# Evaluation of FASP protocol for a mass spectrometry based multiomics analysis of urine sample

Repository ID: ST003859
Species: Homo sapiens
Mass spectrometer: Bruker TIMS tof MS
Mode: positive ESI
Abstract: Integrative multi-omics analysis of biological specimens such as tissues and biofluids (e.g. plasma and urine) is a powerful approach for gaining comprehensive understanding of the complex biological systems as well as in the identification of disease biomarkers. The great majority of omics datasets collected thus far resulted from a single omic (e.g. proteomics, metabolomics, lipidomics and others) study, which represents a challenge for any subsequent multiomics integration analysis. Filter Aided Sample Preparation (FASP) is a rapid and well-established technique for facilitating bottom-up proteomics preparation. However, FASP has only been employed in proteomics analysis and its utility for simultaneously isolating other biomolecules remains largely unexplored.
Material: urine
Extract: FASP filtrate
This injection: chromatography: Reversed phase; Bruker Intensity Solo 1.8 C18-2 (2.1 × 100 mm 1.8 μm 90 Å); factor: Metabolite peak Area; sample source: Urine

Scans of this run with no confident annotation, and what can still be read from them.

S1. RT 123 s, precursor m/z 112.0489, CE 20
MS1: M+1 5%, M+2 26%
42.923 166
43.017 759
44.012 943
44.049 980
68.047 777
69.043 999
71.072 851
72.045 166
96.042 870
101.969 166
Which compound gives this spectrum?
[M+H]+ of C4H5N3O; best candidate, uncertain: Cytosine, N=c1ccnc(O)[nH]1. A better scan would help confirm this. (p = 0.52).
Ranked candidates for C4H5N3O [M+H]+: 52% Cytosine, N=c1ccnc(O)[nH]1 | 48% other
Peak formulas, by exact mass: 43.017: C2H3O+ (C2H3N3 lost) | 44.012: CH2NO+ (C3H4N2 lost) | 44.049: C2H6N+ (C2N2O lost) | 69.043: C3H5N2+ (HNCO lost) | 72.045: C3H6NO+ (CN2 lost)

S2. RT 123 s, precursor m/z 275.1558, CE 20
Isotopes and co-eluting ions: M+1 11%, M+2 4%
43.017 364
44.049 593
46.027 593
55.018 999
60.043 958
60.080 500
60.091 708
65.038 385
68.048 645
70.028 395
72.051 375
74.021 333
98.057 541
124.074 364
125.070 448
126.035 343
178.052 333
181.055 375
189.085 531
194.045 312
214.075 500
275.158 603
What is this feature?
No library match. No confident formula. Low-mass fragments fit 70.028 C3H4NO+, 60.080 C3H10N+, 60.043 C2H6NO+, 55.018 C3H3O+, 44.049 C2H6N+, 43.017 C2H3O+.

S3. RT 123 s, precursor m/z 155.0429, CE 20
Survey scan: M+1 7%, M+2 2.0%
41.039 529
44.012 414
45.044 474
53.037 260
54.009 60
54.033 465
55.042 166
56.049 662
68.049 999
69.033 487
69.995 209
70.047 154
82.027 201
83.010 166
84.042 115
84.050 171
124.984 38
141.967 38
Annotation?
C6H7N2O3+; most likely C6H6N2O3 as [M+H]+. No structure assigned. (p = 0.75).
Ranked candidates for C6H6N2O3 [M+H]+: 27% Acipimox, Cc1cnc(C(=O)O)c[n+]1[O-] | 73% other
Peak formulas, by exact mass: 41.039: C3H5+ | 44.012: CH2NO+ | 53.037: C4H5+ | 54.033: C3H4N+ | 56.049: C3H6N+ (C3HNO3 lost) | 68.049: C4H6N+ (C2HNO3 lost) | 69.033: C4H5O+ (C2H2N2O2 lost) | 82.027: C4H4NO+ (C2H3NO2 lost) | 83.010: C4H3O2+ (C2H4N2O lost) | 84.042: C4H6NO+ (C2HNO2 lost)

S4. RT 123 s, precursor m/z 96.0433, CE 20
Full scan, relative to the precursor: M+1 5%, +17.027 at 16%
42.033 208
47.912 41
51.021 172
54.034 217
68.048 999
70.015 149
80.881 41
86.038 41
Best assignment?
C5H6NO+; most likely C5H5NO as [M+H]+. No structure assigned. (p = 0.74).
Ranked candidates for C5H5NO [M+H]+: 14% 4-Pyridinol, O=c1cc[nH]cc1 | 4% 1H-Pyrrole-2-carbaldehyde, O=Cc1ccc[nH]1 | 4% 2-aminocyclopenta-2,4-dien-1-one, NC1=CC=CC1=O | 78% other
Peak formulas, by exact mass: 42.033: C2H4N+ (C3H2O lost) | 51.021: C4H3+ (CH3NO lost) | 54.034: C3H4N+ (C2H2O lost) | 68.048: C4H6N+ (CO lost)

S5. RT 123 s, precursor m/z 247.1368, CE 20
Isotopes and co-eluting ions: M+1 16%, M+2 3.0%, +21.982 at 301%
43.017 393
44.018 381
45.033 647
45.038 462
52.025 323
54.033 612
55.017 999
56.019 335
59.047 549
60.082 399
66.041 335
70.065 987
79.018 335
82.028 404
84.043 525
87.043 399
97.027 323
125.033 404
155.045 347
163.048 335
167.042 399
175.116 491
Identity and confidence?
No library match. No confident formula. Low-mass fragments fit 87.043 C4H7O2+, 60.082 C3H10N+, 55.017 C3H3O+, 54.033 C3H4N+, 45.033 C2H5O+, 43.017 C2H3O+.

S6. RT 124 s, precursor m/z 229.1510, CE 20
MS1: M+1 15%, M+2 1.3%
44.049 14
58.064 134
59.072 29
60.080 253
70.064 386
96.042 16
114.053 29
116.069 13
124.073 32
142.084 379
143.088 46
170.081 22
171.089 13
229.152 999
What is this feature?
Tentative composition C11H21N2O3+. (p = 0.65).
Peak formulas, by exact mass: 58.064: C3H8N+ | 60.080: C3H10N+ | 70.064: C4H8N+ | 96.042: C5H6NO+ | 114.053: C5H8NO2+ | 124.073: C7H10NO+ | 142.084: C7H12NO2+ (C4H9NO lost) | 170.081: C8H12NO3+ (C3H9N lost) | 229.152: C11H21N2O3+ precursor

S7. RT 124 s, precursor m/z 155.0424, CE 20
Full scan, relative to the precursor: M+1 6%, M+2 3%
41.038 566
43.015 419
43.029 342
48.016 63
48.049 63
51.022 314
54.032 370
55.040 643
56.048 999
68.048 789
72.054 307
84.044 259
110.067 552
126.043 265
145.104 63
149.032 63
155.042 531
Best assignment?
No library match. Formula candidates: C6H7N2O3+ (score 0.68, explains 68%). If right, neutral C6H6N2O3, [M+H]+. If C6H7N2O3+: main product ions: 84.044 C4H6NO+, 68.048 C4H6N+, 56.048 C3H6N+, 54.032 C3H4N+, 51.022 C4H3+, 41.038 C3H5+.

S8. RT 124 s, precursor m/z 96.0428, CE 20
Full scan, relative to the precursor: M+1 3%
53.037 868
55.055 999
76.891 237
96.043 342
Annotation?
Ion formula C5H6NO+; adduct and structure open. A better scan would help confirm this. Much of the strong signal is not assigned to this ion.

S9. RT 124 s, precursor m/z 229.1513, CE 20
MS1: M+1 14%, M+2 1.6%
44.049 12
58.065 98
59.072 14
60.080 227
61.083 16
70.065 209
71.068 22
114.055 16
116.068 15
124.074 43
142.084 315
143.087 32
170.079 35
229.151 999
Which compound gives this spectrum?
[M]+ of C11H21N2O3; best candidate, uncertain: Tmap, CC(C(=O)N1CCCC1C(=O)[O-])[N+](C)(C)C. Likely class: Carboxylic acids and derivatives. (p = 0.70).
Ranked candidates for C11H20N2O3 [M]+: 70% Tmap, CC(C(=O)N1CCCC1C(=O)[O-])[N+](C)(C)C | 30% other
Peak formulas, by exact mass: 58.065: C3H8N+ | 60.080: C3H10N+ | 70.065: C4H8N+ | 114.055: C5H8NO2+ | 116.068: C5H10NO2+ | 124.074: C7H10NO+ | 142.084: C7H12NO2+ (C4H9NO lost) | 170.079: C8H12NO3+ (C3H9N lost) | 229.151: C11H21N2O3+ precursor

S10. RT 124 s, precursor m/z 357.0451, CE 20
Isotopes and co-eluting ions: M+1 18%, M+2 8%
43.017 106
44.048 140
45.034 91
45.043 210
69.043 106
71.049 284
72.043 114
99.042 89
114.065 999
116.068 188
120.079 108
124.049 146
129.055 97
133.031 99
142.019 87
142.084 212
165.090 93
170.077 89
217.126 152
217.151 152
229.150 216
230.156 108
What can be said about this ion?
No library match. Formula candidates: C16H13N4O2S2+ (score 0.21, explains 80%). Low-mass fragments fit 72.043 C3H6NO+, 69.043 C3H5N2+, 45.034 C2H5O+, 44.048 C2H6N+, 43.017 C2H3O+.

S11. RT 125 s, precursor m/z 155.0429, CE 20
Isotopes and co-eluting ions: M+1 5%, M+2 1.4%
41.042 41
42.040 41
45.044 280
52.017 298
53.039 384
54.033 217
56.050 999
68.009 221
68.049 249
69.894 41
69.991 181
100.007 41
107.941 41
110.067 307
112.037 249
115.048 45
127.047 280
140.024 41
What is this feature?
C6H7N2O3+; most likely C6H6N2O3 as [M+H]+. No structure assigned. A better scan would help confirm this. (p = 0.74).
Ranked candidates for C6H6N2O3 [M+H]+: 26% Acipimox, Cc1cnc(C(=O)O)c[n+]1[O-] | 74% other
Peak formulas, by exact mass: 52.017: C3H2N+ | 53.039: C4H5+ | 54.033: C3H4N+ | 56.050: C3H6N+ (C3HNO3 lost) | 68.049: C4H6N+ (C2HNO3 lost) | 69.991: C2NO2+ (C4H7NO lost) | 112.037: C5H6NO2+ (HNCO lost)

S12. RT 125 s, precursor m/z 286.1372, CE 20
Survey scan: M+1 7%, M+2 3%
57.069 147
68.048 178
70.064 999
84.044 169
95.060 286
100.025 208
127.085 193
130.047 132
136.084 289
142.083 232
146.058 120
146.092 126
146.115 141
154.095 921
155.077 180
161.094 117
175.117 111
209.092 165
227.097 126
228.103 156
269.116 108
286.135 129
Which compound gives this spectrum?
C12H20N3O5+; most likely C12H19N3O5 as [M+H]+. No structure assigned. A better scan would help confirm this. (p = 0.74).
Ranked candidates for C12H19N3O5 [M+H]+: 12% CC(=O)NCCc1cn(C2OC(CO)C(O)C2O)cn1 (in silico) | 88% other
Peak formulas, by exact mass: 57.069: C4H9+ | 68.048: C4H6N+ | 70.064: C4H8N+ | 84.044: C4H6NO+ | 95.060: C5H7N2+ | 127.085: C6H11N2O+ | 130.047: C5H8NO3+ | 146.058: C9H8NO+ | 146.092: C5H12N3O2+ | 146.115: C7H16NO2+ | 154.095: C7H12N3O+ | 209.092: C10H13N2O3+ (C2H7NO2 lost)

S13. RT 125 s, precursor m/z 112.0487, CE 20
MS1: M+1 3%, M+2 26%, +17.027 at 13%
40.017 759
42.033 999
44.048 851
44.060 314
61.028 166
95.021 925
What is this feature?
C4H6N3O+; most likely C4H5N3O as [M+H]+. No structure assigned. A better scan would help confirm this. (p = 0.93).
Ranked candidates for C4H5N3O [M+H]+: 38% Cytosine, N=c1ccnc(O)[nH]1 | 5% 1,3-dihydro-1,3,5-triazepin-2-one, O=C1NC=CN=CN1 | 4% 4-methanimidoyl-1,3-dihydroimidazol-2-one, N=Cc1c[nH]c(=O)[nH]1 | 53% other
Peak formulas, by exact mass: 40.017: C2H2N+ (C2H4N2O lost) | 42.033: C2H4N+ (C2H2N2O lost) | 44.048: C2H6N+ (C2N2O lost)

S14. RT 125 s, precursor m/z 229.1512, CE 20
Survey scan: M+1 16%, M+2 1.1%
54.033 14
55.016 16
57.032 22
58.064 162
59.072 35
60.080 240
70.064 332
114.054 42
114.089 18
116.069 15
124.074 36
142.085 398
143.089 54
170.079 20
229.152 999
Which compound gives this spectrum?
[M]+ of C11H21N2O3; best candidate, uncertain: Tmap, CC(C(=O)N1CCCC1C(=O)[O-])[N+](C)(C)C. Likely class: Carboxylic acids and derivatives. (p = 0.69).
Ranked candidates for C11H20N2O3 [M]+: 69% Tmap, CC(C(=O)N1CCCC1C(=O)[O-])[N+](C)(C)C | 31% other
Peak formulas, by exact mass: 55.016: C3H3O+ | 57.032: C3H5O+ | 58.064: C3H8N+ | 60.080: C3H10N+ | 70.064: C4H8N+ | 114.054: C5H8NO2+ | 114.089: C6H12NO+ | 124.074: C7H10NO+ | 142.085: C7H12NO2+ (C4H9NO lost) | 170.079: C8H12NO3+ (C3H9N lost) | 229.152: C11H21N2O3+ precursor

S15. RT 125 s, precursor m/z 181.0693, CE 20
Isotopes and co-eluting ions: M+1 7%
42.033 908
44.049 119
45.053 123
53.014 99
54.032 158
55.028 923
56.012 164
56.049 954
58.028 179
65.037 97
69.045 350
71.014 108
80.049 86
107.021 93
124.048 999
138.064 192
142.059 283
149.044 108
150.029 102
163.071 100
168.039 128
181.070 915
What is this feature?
C7H9N4O2+; most likely C7H8N4O2 as [M+H]+. No structure assigned. Likely class: Imidazopyrimidines. (p = 0.96).
Peak formulas, by exact mass: 42.033: C2H4N+ | 44.049: C2H6N+ | 53.014: C2HN2+ | 54.032: C3H4N+ | 55.028: C2H3N2+ | 56.012: C2H2NO+ | 56.049: C3H6N+ | 58.028: C2H4NO+ | 65.037: C5H5+ | 69.045: C3H5N2+ | 71.014: C3H3O2+ | 80.049: C5H6N+ | 138.064: C6H8N3O+ (HNCO lost) | 142.059: C5H8N3O2+ (C2HN lost) | 149.044: C6H5N4O+ (CH4O lost) | 150.029: C6H4N3O2+ (CH5N lost) | 181.070: C7H9N4O2+ precursor

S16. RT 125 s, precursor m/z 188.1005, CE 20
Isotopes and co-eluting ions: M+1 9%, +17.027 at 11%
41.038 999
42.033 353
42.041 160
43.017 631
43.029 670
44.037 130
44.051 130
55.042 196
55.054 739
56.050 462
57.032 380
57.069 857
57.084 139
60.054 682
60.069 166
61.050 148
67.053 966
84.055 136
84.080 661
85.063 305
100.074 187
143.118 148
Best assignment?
C7H14N3O3+; most likely C7H13N3O3 as [M+H]+. No structure assigned. A better scan would help confirm this. (p = 0.88).
Ranked candidates for C7H13N3O3 [M+H]+: 20% 6-(diaminomethylideneamino)-2-oxohexanoic acid, NC(N)=NCCCCC(=O)C(=O)O | 12% 5-guanidino-3-methyl-2-oxopentanoic acid, CC(CCNC(=N)N)C(=O)C(=O)O | 68% other
Peak formulas, by exact mass: 41.038: C3H5+ | 42.033: C2H4N+ | 43.017: C2H3O+ | 44.051: C2H6N+ | 55.054: C4H7+ | 56.050: C3H6N+ | 57.032: C3H5O+ | 57.069: C4H9+ | 67.053: C5H7+ | 84.055: C3H6N3+ | 84.080: C5H10N+ | 100.074: C5H10NO+ (C2H4N2O2 lost)

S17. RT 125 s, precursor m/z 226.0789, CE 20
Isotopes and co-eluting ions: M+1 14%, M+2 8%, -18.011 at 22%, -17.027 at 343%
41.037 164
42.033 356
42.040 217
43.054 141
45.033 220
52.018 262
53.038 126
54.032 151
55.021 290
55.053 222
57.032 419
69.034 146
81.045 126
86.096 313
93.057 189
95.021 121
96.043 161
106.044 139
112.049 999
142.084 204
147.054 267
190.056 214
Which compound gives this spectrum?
Ion formula C9H12N3O4+; adduct and structure open. A better scan would help confirm this. (p = 0.95).
Ranked candidates for C9H11N3O4 [M+H]+: 9% N=c1ccn2c(n1)OC1C(CO)OC2C1O | 8% N=c1ccn2c(n1)OCC1C(O)C(O)OC12 | 83% other
Peak formulas, by exact mass: 41.037: C3H5+ | 42.033: C2H4N+ | 43.054: C3H7+ | 45.033: C2H5O+ | 52.018: C3H2N+ | 53.038: C4H5+ | 54.032: C3H4N+ | 55.053: C4H7+ | 57.032: C3H5O+ | 69.034: C4H5O+ | 81.045: C4H5N2+ | 96.043: C5H6NO+ | 112.049: C4H6N3O+ | 142.084: C7H12NO2+ (C2N2O2 lost) | 147.054: C8H7N2O+ (CH5NO3 lost)

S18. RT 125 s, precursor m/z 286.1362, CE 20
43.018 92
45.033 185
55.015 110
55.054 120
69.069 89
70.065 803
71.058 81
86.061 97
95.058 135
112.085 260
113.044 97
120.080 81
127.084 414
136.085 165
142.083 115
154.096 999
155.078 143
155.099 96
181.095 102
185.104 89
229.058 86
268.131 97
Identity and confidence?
C12H20N3O5+; most likely C12H19N3O5 as [M+H]+. No structure assigned. (p = 0.75).
Ranked candidates for C12H19N3O5 [M+H]+: 17% CC(=O)NCCc1cn(C2OC(CO)C(O)C2O)cn1 (in silico) | 83% other
Peak formulas, by exact mass: 43.018: C2H3O+ | 45.033: C2H5O+ | 55.054: C4H7+ | 69.069: C5H9+ | 70.065: C4H8N+ | 86.061: C4H8NO+ | 95.058: C5H7N2+ | 112.085: C5H10N3+ | 120.080: C8H10N+ | 136.085: C7H10N3+ | 154.096: C7H12N3O+ | 181.095: C9H13N2O2+

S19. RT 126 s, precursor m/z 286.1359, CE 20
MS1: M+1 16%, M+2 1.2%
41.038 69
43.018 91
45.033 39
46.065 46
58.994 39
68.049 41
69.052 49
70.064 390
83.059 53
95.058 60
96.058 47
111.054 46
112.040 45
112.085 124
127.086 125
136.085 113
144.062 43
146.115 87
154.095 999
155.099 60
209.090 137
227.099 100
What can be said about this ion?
C12H20N3O5+; most likely C12H19N3O5 as [M+H]+. No structure assigned. (p = 0.75).
Ranked candidates for C12H19N3O5 [M+H]+: 17% CC(=O)NCCc1cn(C2OC(CO)C(O)C2O)cn1 (in silico) | 83% other
Peak formulas, by exact mass: 41.038: C3H5+ | 43.018: C2H3O+ | 46.065: C2H8N+ | 68.049: C4H6N+ | 70.064: C4H8N+ | 83.059: C4H7N2+ | 95.058: C5H7N2+ | 111.054: C5H7N2O+ | 112.040: C5H6NO2+ | 112.085: C5H10N3+ | 127.086: C6H11N2O+ | 136.085: C7H10N3+ | 154.095: C7H12N3O+ | 209.090: C10H13N2O3+ (C2H7NO2 lost) | 227.099: C10H15N2O4+ (C2H5NO lost)

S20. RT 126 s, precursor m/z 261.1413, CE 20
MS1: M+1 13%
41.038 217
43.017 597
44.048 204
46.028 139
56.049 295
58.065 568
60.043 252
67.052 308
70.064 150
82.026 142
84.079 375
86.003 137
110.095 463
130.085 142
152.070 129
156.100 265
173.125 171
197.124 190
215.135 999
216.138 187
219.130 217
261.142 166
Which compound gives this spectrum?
Tentative composition C11H21N2O5+. Likely class: Carboxylic acids and derivatives. (p = 0.72).
Ranked candidates for C11H20N2O5 [M+H]+: 12% CC(=O)NC(CCCCNC(C)C(=O)O)C(=O)O | 88% other
Peak formulas, by exact mass: 41.038: C3H5+ | 43.017: C2H3O+ | 44.048: C2H6N+ | 46.028: CH4NO+ | 56.049: C3H6N+ | 58.065: C3H8N+ | 60.043: C2H6NO+ | 67.052: C5H7+ | 70.064: C4H8N+ | 84.079: C5H10N+ | 110.095: C7H12N+ | 130.085: C6H12NO2+ | 152.070: C8H10NO2+ | 156.100: C8H14NO2+ | 219.130: C9H19N2O4+ (C2H2O lost) | 261.142: C11H21N2O5+ precursor

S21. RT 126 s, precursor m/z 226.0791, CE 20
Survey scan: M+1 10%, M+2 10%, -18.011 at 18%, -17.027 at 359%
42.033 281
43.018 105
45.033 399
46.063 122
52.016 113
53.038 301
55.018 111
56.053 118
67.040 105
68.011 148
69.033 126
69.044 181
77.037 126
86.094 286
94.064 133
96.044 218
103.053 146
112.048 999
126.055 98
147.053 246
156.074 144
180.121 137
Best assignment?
Ion formula C9H12N3O4+; adduct and structure open. A better scan would help confirm this. (p = 0.95).
Ranked candidates for C9H11N3O4 [M+H]+: 8% N=c1ccn2c(n1)OC1C(CO)OC2C1O | 7% N=c1ccn2c(n1)OCC1C(O)C(O)OC12 | 85% other
Peak formulas, by exact mass: 42.033: C2H4N+ | 43.018: C2H3O+ | 45.033: C2H5O+ | 46.063: C2H8N+ | 52.016: C3H2N+ | 53.038: C4H5+ | 55.018: C3H3O+ | 68.011: C3H2NO+ | 69.033: C4H5O+ | 69.044: C3H5N2+ | 77.037: C6H5+ | 94.064: C6H8N+ | 96.044: C5H6NO+ | 103.053: C8H7+ | 126.055: C6H8NO2+ | 156.074: C6H10N3O2+ (C3H2O2 lost)

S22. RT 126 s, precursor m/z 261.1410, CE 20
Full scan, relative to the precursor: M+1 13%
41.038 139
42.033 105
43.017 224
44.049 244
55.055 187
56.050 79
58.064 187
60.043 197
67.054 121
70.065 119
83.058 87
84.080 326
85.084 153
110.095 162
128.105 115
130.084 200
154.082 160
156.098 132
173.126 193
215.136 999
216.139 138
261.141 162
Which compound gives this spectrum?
Tentative composition C11H21N2O5+. Likely class: Carboxylic acids and derivatives. (p = 0.84).
Ranked candidates for C11H20N2O5 [M+H]+: 10% CC(=O)NC(CCCCNC(C)C(=O)O)C(=O)O | 90% other
Peak formulas, by exact mass: 41.038: C3H5+ | 42.033: C2H4N+ | 43.017: C2H3O+ | 44.049: C2H6N+ | 55.055: C4H7+ | 56.050: C3H6N+ | 58.064: C3H8N+ | 60.043: C2H6NO+ | 67.054: C5H7+ | 70.065: C4H8N+ | 84.080: C5H10N+ | 110.095: C7H12N+ | 128.105: C7H14NO+ | 130.084: C6H12NO2+ | 173.126: C8H17N2O2+ (C3H4O3 lost) | 215.136: C10H19N2O3+ (CH2O2 lost) | 261.141: C11H21N2O5+ precursor
